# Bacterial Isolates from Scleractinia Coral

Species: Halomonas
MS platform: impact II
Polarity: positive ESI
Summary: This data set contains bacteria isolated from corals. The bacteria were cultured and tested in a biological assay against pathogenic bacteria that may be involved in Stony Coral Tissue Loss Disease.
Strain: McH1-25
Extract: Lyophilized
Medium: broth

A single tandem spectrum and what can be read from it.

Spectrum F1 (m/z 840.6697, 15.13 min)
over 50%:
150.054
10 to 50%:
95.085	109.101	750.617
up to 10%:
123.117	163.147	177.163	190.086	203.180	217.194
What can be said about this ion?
By mass alone: 163.147 C12H19+, 123.117 C9H15+, 109.101 C8H13+, 95.085 C7H11+.
